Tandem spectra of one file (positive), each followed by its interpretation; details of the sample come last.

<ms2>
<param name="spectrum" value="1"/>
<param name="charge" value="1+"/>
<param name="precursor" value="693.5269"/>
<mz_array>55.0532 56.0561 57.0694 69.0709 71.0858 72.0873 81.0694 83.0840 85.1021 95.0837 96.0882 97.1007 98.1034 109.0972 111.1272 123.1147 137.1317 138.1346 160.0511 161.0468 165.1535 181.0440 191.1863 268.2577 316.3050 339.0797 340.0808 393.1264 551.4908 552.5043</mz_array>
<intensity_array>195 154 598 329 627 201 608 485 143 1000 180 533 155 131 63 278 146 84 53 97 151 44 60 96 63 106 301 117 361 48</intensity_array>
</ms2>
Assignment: Fragments with one fitting formula: 97.1007 C7H13+, 85.1021 C6H13+, 83.0840 C6H11+, 71.0858 C5H11+, 69.0709 C5H9+, 57.0694 C4H9+, 55.0532 C4H7+. Observed at 29.0 min.

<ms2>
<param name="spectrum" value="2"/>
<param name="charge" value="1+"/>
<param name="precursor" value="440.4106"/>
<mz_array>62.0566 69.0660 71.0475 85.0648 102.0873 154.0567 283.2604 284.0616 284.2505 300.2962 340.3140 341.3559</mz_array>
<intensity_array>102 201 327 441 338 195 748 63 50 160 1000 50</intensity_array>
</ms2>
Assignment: Ranked ion formulas (unconfirmed): C27H54NO3+ 0.70. If right, neutral C27H53NO3, [M+H]+. If C27H54NO3+: fragment formulas: 283.2604 C18H35O2+, 85.0648 C5H9O+, 71.0475 C4H7O+. Observed at 28.7 min.

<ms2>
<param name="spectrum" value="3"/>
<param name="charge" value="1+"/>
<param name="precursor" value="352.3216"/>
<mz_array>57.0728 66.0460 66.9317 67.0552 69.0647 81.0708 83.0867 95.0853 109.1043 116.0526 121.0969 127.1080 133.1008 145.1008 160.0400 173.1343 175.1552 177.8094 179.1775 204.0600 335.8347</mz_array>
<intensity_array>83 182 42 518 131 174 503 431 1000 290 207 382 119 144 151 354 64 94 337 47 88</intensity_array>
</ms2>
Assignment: Ion formula probably C22H42NO2+. A better scan would help confirm this. Observed at 28.8 min.

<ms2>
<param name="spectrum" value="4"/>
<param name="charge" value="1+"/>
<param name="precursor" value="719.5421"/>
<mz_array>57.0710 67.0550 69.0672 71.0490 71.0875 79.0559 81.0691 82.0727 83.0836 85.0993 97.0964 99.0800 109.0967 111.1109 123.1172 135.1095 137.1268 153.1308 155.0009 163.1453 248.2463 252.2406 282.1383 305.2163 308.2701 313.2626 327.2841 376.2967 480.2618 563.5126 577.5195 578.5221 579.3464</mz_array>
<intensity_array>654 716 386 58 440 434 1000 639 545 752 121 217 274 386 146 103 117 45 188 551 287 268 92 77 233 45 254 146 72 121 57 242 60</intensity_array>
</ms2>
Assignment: Losses from the precursor: C2H8NO4P to 578.5221. Fragments with one fitting formula: 123.1172 C9H15+, 85.0993 C6H13+, 83.0836 C6H11+, 79.0559 C6H7+, 67.0550 C5H7+, 57.0710 C4H9+. Observed at 28.5 min.

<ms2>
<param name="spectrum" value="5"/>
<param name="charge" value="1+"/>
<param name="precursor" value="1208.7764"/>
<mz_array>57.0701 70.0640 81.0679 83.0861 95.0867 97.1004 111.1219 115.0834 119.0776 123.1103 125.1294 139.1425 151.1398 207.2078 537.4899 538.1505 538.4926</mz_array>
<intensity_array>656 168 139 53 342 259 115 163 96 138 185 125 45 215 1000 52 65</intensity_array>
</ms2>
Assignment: Fragments with one fitting formula: 97.1004 C7H13+, 95.0867 C7H11+, 83.0861 C6H11+, 70.0640 C4H8N+, 57.0701 C4H9+. Possible markers: 70.0640 (proline immonium). Observed at 28.6 min.

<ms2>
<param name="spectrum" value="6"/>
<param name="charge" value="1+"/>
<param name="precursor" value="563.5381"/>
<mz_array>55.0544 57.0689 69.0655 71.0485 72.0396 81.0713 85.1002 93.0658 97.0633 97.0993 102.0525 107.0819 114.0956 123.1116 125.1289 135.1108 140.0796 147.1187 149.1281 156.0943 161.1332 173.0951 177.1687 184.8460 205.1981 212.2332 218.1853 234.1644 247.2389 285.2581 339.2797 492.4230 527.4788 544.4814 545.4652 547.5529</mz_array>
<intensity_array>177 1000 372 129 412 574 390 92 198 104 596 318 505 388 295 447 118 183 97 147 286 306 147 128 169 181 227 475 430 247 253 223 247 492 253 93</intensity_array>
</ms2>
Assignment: Fragments with one fitting formula: 135.1108 C5H15N2O2+, 97.0993 C7H13+, 85.1002 C6H13+, 81.0713 C6H9+, 57.0689 C4H9+, 55.0544 C4H7+. Observed at 29.0 min.

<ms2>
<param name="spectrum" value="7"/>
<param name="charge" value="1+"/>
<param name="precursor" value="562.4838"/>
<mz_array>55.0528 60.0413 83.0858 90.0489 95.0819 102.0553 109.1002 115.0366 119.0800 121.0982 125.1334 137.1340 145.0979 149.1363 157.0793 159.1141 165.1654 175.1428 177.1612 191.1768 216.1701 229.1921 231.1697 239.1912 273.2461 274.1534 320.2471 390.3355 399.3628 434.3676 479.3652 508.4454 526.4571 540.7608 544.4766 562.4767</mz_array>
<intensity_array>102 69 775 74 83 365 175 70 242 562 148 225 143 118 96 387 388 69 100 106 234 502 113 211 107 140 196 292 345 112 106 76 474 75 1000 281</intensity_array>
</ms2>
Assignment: Ion formula probably C35H64NO4+. (p = 0.61). Observed at 28.9 min.
Fragment ions: 562.4767 C35H64NO4+ precursor; 544.4766 C35H62NO3+ (loss of H2O); 526.4571 C35H60NO2+ (loss of 2 H2O); 508.4454 C35H58NO+ (loss of 3 H2O); 399.3628 C28H47O+; 390.3355 C25H44NO2+; 229.1921 C17H25+; 165.1654 C12H21+; 137.1340 C10H17+; 125.1334 C9H17+; 109.1002 C8H13+; 102.0553 C4H8NO2+; 83.0858 C6H11+; 55.0528 C4H7+

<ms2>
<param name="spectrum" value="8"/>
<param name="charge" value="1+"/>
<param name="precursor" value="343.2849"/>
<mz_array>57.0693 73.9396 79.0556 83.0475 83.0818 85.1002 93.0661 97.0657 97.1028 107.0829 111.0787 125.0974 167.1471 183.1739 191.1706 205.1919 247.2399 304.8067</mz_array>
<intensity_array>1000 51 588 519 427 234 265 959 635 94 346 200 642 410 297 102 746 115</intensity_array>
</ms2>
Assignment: Ion formula probably C20H39O4+. Class: Fatty Acyls. (p = 0.82). Observed at 28.6 min.
Chance of each structure for C20H38O4 [M+H]+: dibutyl dodecanedioate, CCCCOC(=O)CCCCCCCCCCC(=O)OCCCC (17%); none of these (83%)
Fragment ions: 247.2399 C18H31+ (loss of C2H8O4); 183.1739 C12H23O+; 125.0974 C8H13O+; 111.0787 C7H11O+; 97.1028 C7H13+; 97.0657 C6H9O+; 85.1002 C6H13+; 83.0475 C5H7O+; 79.0556 C6H7+; 57.0693 C4H9+

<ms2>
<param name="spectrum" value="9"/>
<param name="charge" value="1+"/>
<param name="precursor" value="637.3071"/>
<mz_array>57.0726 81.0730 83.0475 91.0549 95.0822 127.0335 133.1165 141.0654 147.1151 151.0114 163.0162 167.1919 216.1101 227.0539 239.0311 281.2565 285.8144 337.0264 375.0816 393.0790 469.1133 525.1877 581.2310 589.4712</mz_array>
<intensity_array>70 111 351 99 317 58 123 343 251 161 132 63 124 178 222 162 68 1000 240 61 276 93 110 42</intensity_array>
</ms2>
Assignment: [M+Na]+ of C23H46N6O13; a weak lead is Neomycin, NCC1OC(OC2C(CO)OC(OC3C(O)C(N)CC(N)C3OC3OC(CN)C(O)C(O)C3N)C2O)C(N)C(O)C1O or something close to it. A better scan would help confirm this. (p = 0.57). Observed at 28.5 min.
Chance of each structure for C23H46N6O13 [M+Na]+: Neomycin, NCC1OC(OC2C(CO)OC(OC3C(O)C(N)CC(N)C3OC3OC(CN)C(O)C(O)C3N)C2O)C(N)C(O)C1O (57%); none of these (43%)
Fragment ions: 469.1133 C11H22N6NaO13+; 375.0816 C8H20N2NaO13+; 91.0549 C7H7+

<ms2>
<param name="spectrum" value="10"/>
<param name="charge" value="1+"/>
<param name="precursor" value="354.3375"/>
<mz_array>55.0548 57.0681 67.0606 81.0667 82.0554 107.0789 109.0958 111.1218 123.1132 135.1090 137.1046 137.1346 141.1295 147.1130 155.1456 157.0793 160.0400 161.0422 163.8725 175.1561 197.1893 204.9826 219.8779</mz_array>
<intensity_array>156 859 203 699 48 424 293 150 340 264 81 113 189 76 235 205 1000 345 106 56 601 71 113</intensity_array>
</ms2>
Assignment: Ion formula probably C22H44NO2+. Some main peaks are unassigned, so the spectrum may be mixed. Observed at 28.9 min.

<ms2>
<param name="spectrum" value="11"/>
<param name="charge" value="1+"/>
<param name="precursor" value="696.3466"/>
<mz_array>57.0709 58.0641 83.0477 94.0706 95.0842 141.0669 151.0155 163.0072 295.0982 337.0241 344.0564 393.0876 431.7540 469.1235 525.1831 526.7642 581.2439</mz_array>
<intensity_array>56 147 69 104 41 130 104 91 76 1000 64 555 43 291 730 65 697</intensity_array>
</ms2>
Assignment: Fragments with one fitting formula: 58.0641 C3H8N+, 57.0709 C4H9+. Observed at 28.6 min.

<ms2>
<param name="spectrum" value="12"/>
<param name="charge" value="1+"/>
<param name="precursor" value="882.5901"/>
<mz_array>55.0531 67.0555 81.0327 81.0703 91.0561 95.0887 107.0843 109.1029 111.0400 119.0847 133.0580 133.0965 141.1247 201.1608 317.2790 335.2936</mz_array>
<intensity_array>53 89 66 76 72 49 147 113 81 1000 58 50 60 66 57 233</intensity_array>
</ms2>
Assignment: Fragments with one fitting formula: 109.1029 C8H13+, 81.0703 C6H9+, 67.0555 C5H7+, 55.0531 C4H7+. Observed at 28.5 min.

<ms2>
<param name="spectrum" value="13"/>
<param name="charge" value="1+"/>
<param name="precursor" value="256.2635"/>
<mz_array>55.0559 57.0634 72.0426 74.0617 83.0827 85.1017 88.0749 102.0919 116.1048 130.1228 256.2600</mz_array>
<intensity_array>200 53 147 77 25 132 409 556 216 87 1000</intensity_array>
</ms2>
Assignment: [M+H]+ of C16H33NO; probably Palmitamide, CCCCCCCCCCCCCCCC(N)=O or a near isomer. Class: Fatty Acyls. (p = 0.75). Observed at 28.8 min.
Chance of each structure for C16H33NO [M+H]+: Palmitamide, CCCCCCCCCCCCCCCC(N)=O (75%); none of these (25%)
Fragment ions: 256.2600 C16H34NO+ precursor; 130.1228 C7H16NO+; 102.0919 C5H12NO+; 88.0749 C4H10NO+; 85.1017 C6H13+; 74.0617 C3H8NO+; 72.0426 C3H6NO+; 55.0559 C4H7+

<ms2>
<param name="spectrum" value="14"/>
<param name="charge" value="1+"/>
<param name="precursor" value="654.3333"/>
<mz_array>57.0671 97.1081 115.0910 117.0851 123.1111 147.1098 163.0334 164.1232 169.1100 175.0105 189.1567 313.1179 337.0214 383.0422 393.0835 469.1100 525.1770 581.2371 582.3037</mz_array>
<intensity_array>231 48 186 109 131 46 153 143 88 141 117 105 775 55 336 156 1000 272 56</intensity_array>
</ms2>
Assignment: Tentatively CC(C)(C)c1ccc(OP2(=O)OCC3(CO2)COP(=O)(Oc2ccc(C(C)(C)C)cc2C(C)(C)C)OC3)c(C(C)(C)C)c1 (C33H50O8P2, [M+NH4]+). A better scan would help confirm this. (p = 0.61). Observed at 28.7 min.
Chance of each structure for C33H50O8P2 [M+NH4]+: CC(C)(C)c1ccc(OP2(=O)OCC3(CO2)COP(=O)(Oc2ccc(C(C)(C)C)cc2C(C)(C)C)OC3)c(C(C)(C)C)c1 (61%); none of these (39%)
Fragment ions: 581.2371 C29H43O8P2+ (loss of C4H11N); 525.1770 C25H35O8P2+; 393.0835 C15H23O8P2+; 383.0422 C16H17O7P2+; 313.1179 C15H22O5P+

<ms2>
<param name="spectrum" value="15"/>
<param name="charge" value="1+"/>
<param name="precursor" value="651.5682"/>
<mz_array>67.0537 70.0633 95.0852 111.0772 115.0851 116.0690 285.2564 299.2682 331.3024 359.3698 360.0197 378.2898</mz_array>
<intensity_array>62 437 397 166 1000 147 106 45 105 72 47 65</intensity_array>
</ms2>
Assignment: [M+H]+ of C39H74N2O5; a weak lead is CCCCCCCCC=CCCCCCCCCCCCC(=O)OC(CCCCC)CCCCCC(=O)NC(CCCN)C(=O)O or something close to it. Class: Carboxylic acids and derivatives. (p = 0.52). Observed at 28.5 min.
Fragment ions: 359.3698 C26H47+; 331.3024 C23H39O+; 299.2682 C17H35N2O2+; 116.0690 C5H10NO2+; 115.0851 C5H11N2O+; 95.0852 C7H11+; 70.0633 C4H8N+; 67.0537 C5H7+

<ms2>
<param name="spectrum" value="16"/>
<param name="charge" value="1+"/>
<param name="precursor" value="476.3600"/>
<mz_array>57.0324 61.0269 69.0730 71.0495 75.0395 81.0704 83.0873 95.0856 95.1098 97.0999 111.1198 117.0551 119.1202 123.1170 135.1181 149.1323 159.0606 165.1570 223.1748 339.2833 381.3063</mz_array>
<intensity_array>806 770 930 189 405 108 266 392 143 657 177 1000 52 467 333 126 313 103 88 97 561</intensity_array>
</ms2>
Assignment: Fragments with one fitting formula: 135.1181 C10H15+, 97.0999 C7H13+, 83.0873 C6H11+, 81.0704 C6H9+, 61.0269 C2H5O2+, 57.0324 C3H5O+. Observed at 28.7 min.

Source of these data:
Organism or sample type: Streptomyces sp.
Mass spectrometer: 6530A Q-TOF LC/MS
Preparation in this study: Bacterial extracts at 300 ng/uL, 2 uL injection, reverse phase C18 LC, positive electrospray ionization on an Agilent 6530A Q-TOF.
Latitude and longitude as deposited: 18.06 N, 89.48 W
Study: Mexican Actinobacterial Isolates
Keywords: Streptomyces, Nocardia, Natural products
